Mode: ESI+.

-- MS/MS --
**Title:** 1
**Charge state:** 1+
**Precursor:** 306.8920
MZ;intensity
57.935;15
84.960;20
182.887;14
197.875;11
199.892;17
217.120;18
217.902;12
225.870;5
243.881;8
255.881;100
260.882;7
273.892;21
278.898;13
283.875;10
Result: Likely inorganic or metal-containing ion. (p = 0.80). Observed at 14.0 min.

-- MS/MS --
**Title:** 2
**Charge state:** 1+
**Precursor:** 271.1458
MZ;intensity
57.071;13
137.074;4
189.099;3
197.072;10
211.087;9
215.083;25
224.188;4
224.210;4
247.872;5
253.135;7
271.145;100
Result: Neutral losses: H2O to 253.135, C4H8 to 215.083. Fragments with one fitting formula: 57.071 C4H9+. Observed at 14.1 min.

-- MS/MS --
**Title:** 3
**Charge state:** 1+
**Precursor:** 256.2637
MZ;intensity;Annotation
55.055;2;C4H7+
57.071;12;C4H9+
69.070;6;C5H9+
71.086;4;C5H11+
74.061;5;C3H8NO+
81.070;5;C6H9+
83.086;5;C6H11+
88.076;20;C4H10NO+
95.086;3;C7H11+
97.102;3;C7H13+
102.092;9;C5H12NO+
109.101;4;C8H13+
116.107;4;C6H14NO+
256.263;100;precursor
Result: [M+H]+ of C16H33NO; a weak lead is Palmitamide, CCCCCCCCCCCCCCCC(N)=O or something close to it. (p = 0.61). Observed at 14.3 min.
Ranked candidates for C16H33NO [M+H]+: Palmitamide, CCCCCCCCCCCCCCCC(N)=O, p=0.61; not listed, p=0.39

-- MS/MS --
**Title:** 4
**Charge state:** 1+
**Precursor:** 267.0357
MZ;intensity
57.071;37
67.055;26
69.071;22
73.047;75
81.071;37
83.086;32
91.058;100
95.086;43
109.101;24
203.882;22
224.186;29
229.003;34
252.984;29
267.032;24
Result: Unknown. Observed at 14.3 min.

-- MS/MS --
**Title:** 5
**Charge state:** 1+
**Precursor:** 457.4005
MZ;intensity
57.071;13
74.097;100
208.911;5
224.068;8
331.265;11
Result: Fragments with one fitting formula: 74.097 C4H12N+. Tentative formulas, best first: C26H53N2O4+ (score 0.20, explains 46%). Observed at 14.3 min.

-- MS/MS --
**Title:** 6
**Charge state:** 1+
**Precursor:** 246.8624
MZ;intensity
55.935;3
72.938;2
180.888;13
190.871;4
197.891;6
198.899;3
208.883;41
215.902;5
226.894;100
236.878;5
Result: Likely inorganic or metal-containing ion. (p = 0.80). Observed at 14.3 min.

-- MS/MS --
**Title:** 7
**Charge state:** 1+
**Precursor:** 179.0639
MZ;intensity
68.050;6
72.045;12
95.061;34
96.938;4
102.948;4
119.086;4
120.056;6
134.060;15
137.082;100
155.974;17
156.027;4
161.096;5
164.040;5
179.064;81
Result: Tentative composition C9H11N2S+. This spectrum alone may not be enough to confirm it. Some main peaks are unassigned, so the spectrum may be mixed. Observed at 14.3 min.

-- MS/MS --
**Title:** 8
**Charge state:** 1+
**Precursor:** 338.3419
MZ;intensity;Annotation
55.055;36;C4H7+
57.071;72;C4H9+
69.071;100;C5H9+
71.086;52;C5H11+
81.070;48;C6H9+
83.086;94;C6H11+
95.086;46;C7H11+
97.102;82;C7H13+
109.102;31;C8H13+
111.117;34;C8H15+
114.092;29;C6H12NO+
121.101;31;C9H13+
135.117;31;C10H15+
338.341;35;precursor
Result: Ion C22H44NO+, likely [M+H]+ of C22H43NO; structure open. (p = 0.94). Observed at 14.3 min.

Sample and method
Instrument: Q Exactive HF
Preparation in this study: Culture supernatant extracted by solid phase extraction (PPL); untargeted LC-MS/MS on Q Exactive HF.
Study design: Exo-metabolomics of culture supernatant from iron oxidizing bacteria, compared with medium blanks. Supernatants were solid phase extracted and analysed by untargeted LC-MS/MS.
This injection: material: culture supernatant; extract: solid phase extraction (PPL)
Data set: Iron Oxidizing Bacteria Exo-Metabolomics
